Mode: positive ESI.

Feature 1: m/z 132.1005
big peaks (over 50%) at m/z 58.0661 [C3H8N+ (C3H6O2 lost)], 59.0724, 132.1013 [C6H14NO2+ (precursor)].
mid-size peaks (10 to 50%) at m/z 60.0807 [C3H10N+ (C3H4O2 lost)], 73.0275 [C3H5O2+ (C3H9N lost)], 77.0392, 105.0676, 107.0498, 116.0696 [C5H10NO2+ (CH4 lost)].
small peaks (up to 10%) at m/z 79.9435, 91.0508, 92.0245.
Annotation: Likely formula C6H13NO2 ([M+H]+, ion C6H14NO2+). Elutes at 0.3 min.
Candidates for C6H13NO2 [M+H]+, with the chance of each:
Beta-alanine betaine, C[N+](C)(C)CCC(=O)[O-] (0.55)
something else (0.45)

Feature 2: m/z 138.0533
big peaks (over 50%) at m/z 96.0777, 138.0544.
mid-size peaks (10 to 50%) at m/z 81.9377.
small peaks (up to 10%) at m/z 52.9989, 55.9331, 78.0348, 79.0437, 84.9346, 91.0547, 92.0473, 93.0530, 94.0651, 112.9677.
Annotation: Composition C7H8NO2+; not identified further. A better scan would help confirm this. Elutes at 0.3 min.

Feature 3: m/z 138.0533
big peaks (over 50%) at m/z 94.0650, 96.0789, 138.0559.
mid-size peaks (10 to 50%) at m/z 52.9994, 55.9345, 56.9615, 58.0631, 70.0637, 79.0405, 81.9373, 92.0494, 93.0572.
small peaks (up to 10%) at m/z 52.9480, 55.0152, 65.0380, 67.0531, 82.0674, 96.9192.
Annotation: Composition C7H8NO2+; not identified further. Much of the strong signal is not assigned to this ion. Elutes at 0.3 min.

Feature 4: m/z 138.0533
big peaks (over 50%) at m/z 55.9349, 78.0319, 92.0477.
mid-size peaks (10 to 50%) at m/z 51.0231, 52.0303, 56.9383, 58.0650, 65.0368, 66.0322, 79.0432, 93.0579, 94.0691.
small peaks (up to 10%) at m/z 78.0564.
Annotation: Composition C7H8NO2+; not identified further. Much of the strong signal is not assigned to this ion. Elutes at 0.3 min.

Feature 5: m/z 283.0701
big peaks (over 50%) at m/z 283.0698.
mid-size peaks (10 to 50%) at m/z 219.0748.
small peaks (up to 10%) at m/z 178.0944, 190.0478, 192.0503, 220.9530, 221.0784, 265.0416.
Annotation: No formula scored well. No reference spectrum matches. Elutes at 0.4 min.

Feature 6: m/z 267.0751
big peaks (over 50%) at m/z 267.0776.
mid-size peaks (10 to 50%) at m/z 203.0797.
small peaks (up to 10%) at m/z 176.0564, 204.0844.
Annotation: Tentative composition C10H16N2NaO3S+. Elutes at 0.4 min.
Candidates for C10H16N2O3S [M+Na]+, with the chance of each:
Cyclo(L-Pro-OMet), C[S+]([O-])CCC1NC(=O)C2CCCN2C1=O (0.41)
something else (0.59)

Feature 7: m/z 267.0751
big peaks (over 50%) at m/z 176.0565, 203.0791 [C9H12N2NaO2+ (CH4OS lost)], 267.0773 [C10H16N2NaO3S+ (precursor)].
small peaks (up to 10%) at m/z 86.9846 [C4NaO+], 165.0485 [C8H9N2S+], 177.0697, 204.0859, 210.1591.
Annotation: Tentative composition C10H16N2NaO3S+. A better scan would help confirm this. Elutes at 0.4 min.
Candidates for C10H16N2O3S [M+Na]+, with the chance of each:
Cyclo(L-Pro-OMet), C[S+]([O-])CCC1NC(=O)C2CCCN2C1=O (0.26)
something else (0.74)

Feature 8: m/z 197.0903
big peaks (over 50%) at m/z 86.0591 [C4H8NO+], 141.0666 [C6H9N2O2+ (C3H4O lost)], 197.0920 [C9H13N2O3+ (precursor)].
mid-size peaks (10 to 50%) at m/z 70.0633 [C4H8N+], 84.0426 [C4H6NO+], 113.0692 [C5H9N2O+ (C4H4O2 lost)], 114.0556 [C5H8NO2+ (C4H5NO lost)], 116.0508, 123.0557 [C6H7N2O+ (C3H6O2 lost)], 130.0517, 169.0957 [C8H13N2O2+ (CO lost)], 182.0566.
small peaks (up to 10%) at m/z 56.0496 [C3H6N+], 58.0655 [C3H8N+], 68.0509 [C4H6N+], 87.0606, 109.9680, 156.0928.
Annotation: Composition C9H13N2O3+; not identified further. A better scan would help confirm this. Elutes at 0.4 min.
Candidates, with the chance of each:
CC=C1NC(=O)C2CC(O)CN2C1=O as [M+H]+ (in silico) (0.09)
O=C1NC(CCO)C(=O)N2CC(O)CC12 as [M+H-H2O]+ (0.04)
something else (0.87)

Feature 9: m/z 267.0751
big peaks (over 50%) at m/z 203.0793 [C9H12N2NaO2+ (CH4OS lost)].
mid-size peaks (10 to 50%) at m/z 165.0991 [C7H14N2NaO+], 176.0524 [C10H10NS+ (H6NNaO3 lost)], 204.0803, 205.0925 [C9H14N2NaO2+ (CH2OS lost)], 267.0758 [C10H16N2NaO3S+ (precursor)].
small peaks (up to 10%) at m/z 252.0467.
Annotation: Tentative composition C10H16N2NaO3S+. Elutes at 0.4 min.
Candidates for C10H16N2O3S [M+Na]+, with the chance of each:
Cyclo(L-Pro-OMet), C[S+]([O-])CCC1NC(=O)C2CCCN2C1=O (0.41)
something else (0.59)

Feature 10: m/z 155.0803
big peaks (over 50%) at m/z 70.0651 [C4H8N+ (C3H3NO2 lost)].
mid-size peaks (10 to 50%) at m/z 71.0703, 82.0647 [C5H8N+ (C2H3NO2 lost)], 85.0386 [C3H5N2O+ (C4H6O lost)], 99.0912 [C5H11N2+ (C2O2 lost)], 155.0822 [C7H11N2O2+ (precursor)].
small peaks (up to 10%) at m/z 58.0304, 127.0872 [C6H11N2O+ (CO lost)].
Annotation: Likely Cyclo-prolylglycine, O=C1NCC(=O)N2CCCC12 or a close isomer (C7H10N2O2, [M+H]+). Elutes at 0.4 min.
Candidates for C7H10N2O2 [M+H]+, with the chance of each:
Cyclo-prolylglycine, O=C1NCC(=O)N2CCCC12 (0.88)
something else (0.12)

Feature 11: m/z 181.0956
big peaks (over 50%) at m/z 70.0651 [C4H8N+].
mid-size peaks (10 to 50%) at m/z 58.0637 [C3H8N+], 125.0713 [C6H9N2O+ (C3H4O lost)].
small peaks (up to 10%) at m/z 51.0238 [C4H3+], 53.0400 [C4H5+], 55.0543 [C4H7+], 56.0130 [C2H2NO+], 56.0503 [C3H6N+], 68.0480 [C4H6N+], 71.0660, 72.0840, 80.0466, 98.0595 [C5H8NO+ (C4H5NO lost)], 112.0510.
Annotation: Tentative composition C9H13N2O2+. Elutes at 0.4 min.

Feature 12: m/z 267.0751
big peaks (over 50%) at m/z 267.0782 [C10H16N2NaO3S+ (precursor)].
mid-size peaks (10 to 50%) at m/z 203.0774 [C9H12N2NaO2+ (CH4OS lost)], 204.0815.
small peaks (up to 10%) at m/z 136.0595, 206.0878.
Annotation: Tentative composition C10H16N2NaO3S+. A better scan would help confirm this. Elutes at 0.4 min.
Candidates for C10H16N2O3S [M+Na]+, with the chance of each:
Cyclo(L-Pro-OMet), C[S+]([O-])CCC1NC(=O)C2CCCN2C1=O (0.26)
something else (0.74)

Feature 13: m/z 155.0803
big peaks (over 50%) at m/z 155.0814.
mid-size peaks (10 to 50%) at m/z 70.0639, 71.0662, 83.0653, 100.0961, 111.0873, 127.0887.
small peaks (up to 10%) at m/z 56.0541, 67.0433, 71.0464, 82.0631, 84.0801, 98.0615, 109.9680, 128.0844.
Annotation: Likely formula C7H10N2O2 ([M+H]+, ion C7H11N2O2+). Elutes at 0.4 min.

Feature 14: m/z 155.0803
big peaks (over 50%) at m/z 70.0637 [C4H8N+ (C3H3NO2 lost)], 82.0661 [C5H8N+ (C2H3NO2 lost)].
mid-size peaks (10 to 50%) at m/z 71.0690, 98.0602 [C5H8NO+ (C2H3NO lost)], 99.0525, 155.0814 [C7H11N2O2+ (precursor)].
small peaks (up to 10%) at m/z 58.0678, 70.9547, 83.9556, 99.0863, 110.0948, 110.9776, 127.0805, 128.9625, 129.0670 [C5H9N2O2+ (C2H2 lost)].
Annotation: Likely formula C7H10N2O2 ([M+H]+, ion C7H11N2O2+). Elutes at 0.4 min.
Candidates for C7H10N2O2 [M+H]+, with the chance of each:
Cyclo-prolylglycine, O=C1NCC(=O)N2CCCC12 (0.43)
3-propan-2-ylidenepiperazine-2,5-dione, CC(C)=C1NC(=O)CNC1=O (0.05)
something else (0.52)

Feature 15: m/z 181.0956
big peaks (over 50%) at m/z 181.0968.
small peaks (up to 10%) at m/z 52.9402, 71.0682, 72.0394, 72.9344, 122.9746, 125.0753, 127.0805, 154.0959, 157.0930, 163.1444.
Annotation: Composition C9H13N2O2+; not identified further. A better scan would help confirm this. Elutes at 0.4 min.

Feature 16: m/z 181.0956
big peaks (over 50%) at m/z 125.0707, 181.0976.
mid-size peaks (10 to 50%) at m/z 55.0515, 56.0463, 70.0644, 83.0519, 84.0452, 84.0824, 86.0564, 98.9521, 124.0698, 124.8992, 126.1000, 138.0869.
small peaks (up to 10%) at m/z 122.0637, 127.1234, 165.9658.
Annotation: Composition C9H13N2O2+; not identified further. A better scan would help confirm this. Elutes at 0.4 min.

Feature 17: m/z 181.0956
big peaks (over 50%) at m/z 70.0651 [C4H8N+].
mid-size peaks (10 to 50%) at m/z 55.0531 [C4H7+], 56.0476, 81.9680.
small peaks (up to 10%) at m/z 51.0144, 84.0443 [C4H6NO+ (C5H7NO lost)], 125.0698 [C6H9N2O+ (C3H4O lost)].
Annotation: Tentative composition C9H13N2O2+. Elutes at 0.4 min.

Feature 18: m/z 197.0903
big peaks (over 50%) at m/z 56.0494 [C3H6N+], 58.0667, 68.0494 [C4H6N+], 77.0413, 78.0367, 86.0594 [C4H8NO+].
mid-size peaks (10 to 50%) at m/z 51.9393, 53.9417, 65.0375 [C5H5+], 67.0517, 69.0551, 70.0294 [C3H4NO+], 70.0637 [C4H8N+], 72.0429 [C3H6NO+], 80.0490 [C5H6N+], 84.0484, 96.0458, 141.0646 [C6H9N2O2+ (C3H4O lost)].
Annotation: Tentative composition C9H13N2O3+. Elutes at 0.5 min.

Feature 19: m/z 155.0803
big peaks (over 50%) at m/z 70.0653 [C4H8N+ (C3H3NO2 lost)].
mid-size peaks (10 to 50%) at m/z 82.0656 [C5H8N+ (C2H3NO2 lost)], 99.0911 [C5H11N2+ (C2O2 lost)], 127.0852 [C6H11N2O+ (CO lost)], 155.0813 [C7H11N2O2+ (precursor)].
small peaks (up to 10%) at m/z 58.0289 [C2H4NO+ (C5H7NO lost)], 71.0668, 85.0411.
Annotation: Likely Cyclo-prolylglycine, O=C1NCC(=O)N2CCCC12 or a close isomer (C7H10N2O2, [M+H]+). Elutes at 0.5 min.
Candidates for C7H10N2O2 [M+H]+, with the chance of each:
Cyclo-prolylglycine, O=C1NCC(=O)N2CCCC12 (0.88)
something else (0.12)

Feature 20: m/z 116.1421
big peaks (over 50%) at m/z 58.0656 [C3H8N+ (C4H10 lost)], 59.0721.
mid-size peaks (10 to 50%) at m/z 60.0733, 65.0390, 72.0779, 74.0961 [C4H12N+ (C3H6 lost)], 76.0249, 90.0446, 90.9016, 91.0546, 102.0514, 105.0535, 116.1437 [C7H18N+ (precursor)].
small peaks (up to 10%) at m/z 70.0687, 75.0972, 79.0410, 89.0392.
Annotation: Composition C7H18N+; not identified further. Likely class: Organonitrogen compounds. A better scan would help confirm this. Elutes at 0.5 min.
Candidates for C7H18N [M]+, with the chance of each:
butyl(trimethyl)azanium, CCCC[N+](C)(C)C (0.12)
something else (0.88)

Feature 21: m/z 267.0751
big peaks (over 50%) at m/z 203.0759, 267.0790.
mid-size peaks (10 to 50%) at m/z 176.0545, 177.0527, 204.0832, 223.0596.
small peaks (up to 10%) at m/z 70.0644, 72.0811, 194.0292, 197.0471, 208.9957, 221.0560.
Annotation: Tentative composition C10H16N2NaO3S+. A better scan would help confirm this. Elutes at 0.5 min.

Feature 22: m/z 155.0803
big peaks (over 50%) at m/z 70.0654 [C4H8N+ (C3H3NO2 lost)].
mid-size peaks (10 to 50%) at m/z 58.0299 [C2H4NO+ (C5H7NO lost)], 71.0678, 82.0648 [C5H8N+ (C2H3NO2 lost)], 155.0788.
small peaks (up to 10%) at m/z 58.0516, 89.0440, 98.0880, 99.0967, 100.9683, 110.0884, 113.0351 [C4H5N2O2+ (C3H6 lost)], 127.0855 [C6H11N2O+ (CO lost)].
Annotation: Tentatively Cyclo-prolylglycine, O=C1NCC(=O)N2CCCC12 or a related isomer (C7H10N2O2, [M+H]+). Likely class: Carboxylic acids and derivatives. Elutes at 0.5 min.
Candidates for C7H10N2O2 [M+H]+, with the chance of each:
Cyclo-prolylglycine, O=C1NCC(=O)N2CCCC12 (0.67)
3-prop-2-enylpiperazine-2,5-dione, C=CCC1NC(=O)CNC1=O (0.11)
3-propan-2-ylidenepiperazine-2,5-dione, CC(C)=C1NC(=O)CNC1=O (0.03)
something else (0.19)

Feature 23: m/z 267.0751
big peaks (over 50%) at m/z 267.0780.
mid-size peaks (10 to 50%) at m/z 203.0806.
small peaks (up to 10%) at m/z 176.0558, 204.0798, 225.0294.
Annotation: Tentative composition C10H16N2NaO3S+. Elutes at 0.5 min.

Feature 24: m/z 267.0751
big peaks (over 50%) at m/z 203.0794 [C9H12N2NaO2+ (CH4OS lost)], 267.0789 [C10H16N2NaO3S+ (precursor)].
mid-size peaks (10 to 50%) at m/z 176.0573, 204.0790.
small peaks (up to 10%) at m/z 177.0594, 205.0805.
Annotation: Tentative composition C10H16N2NaO3S+. Elutes at 0.5 min.
Candidates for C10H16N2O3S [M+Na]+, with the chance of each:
Cyclo(L-Pro-OMet), C[S+]([O-])CCC1NC(=O)C2CCCN2C1=O (0.41)
something else (0.59)

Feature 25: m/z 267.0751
big peaks (over 50%) at m/z 267.0779 [C10H16N2NaO3S+ (precursor)].
mid-size peaks (10 to 50%) at m/z 203.0777 [C9H12N2NaO2+ (CH4OS lost)].
small peaks (up to 10%) at m/z 176.0362, 204.0815, 205.0896, 211.1452, 225.0322.
Annotation: Tentative composition C10H16N2NaO3S+. A better scan would help confirm this. Elutes at 0.5 min.
Candidates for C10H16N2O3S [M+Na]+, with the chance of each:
Cyclo(L-Pro-OMet), C[S+]([O-])CCC1NC(=O)C2CCCN2C1=O (0.26)
something else (0.74)

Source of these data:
Organism: Antarctic bacteria
MS platform: Agilent QTOF
Preparation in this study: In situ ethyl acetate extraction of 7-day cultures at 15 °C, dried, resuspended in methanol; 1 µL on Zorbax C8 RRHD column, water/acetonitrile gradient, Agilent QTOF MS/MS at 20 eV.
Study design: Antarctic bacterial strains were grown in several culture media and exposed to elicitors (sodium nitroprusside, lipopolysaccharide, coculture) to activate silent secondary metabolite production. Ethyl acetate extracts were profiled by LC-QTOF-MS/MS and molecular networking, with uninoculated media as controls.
Treatment: untreated control
Medium: CGA
Project: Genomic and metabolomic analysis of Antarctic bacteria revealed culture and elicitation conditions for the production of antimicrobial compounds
Keywords: Metabolome, Antarctic, Bacteria
MassIVE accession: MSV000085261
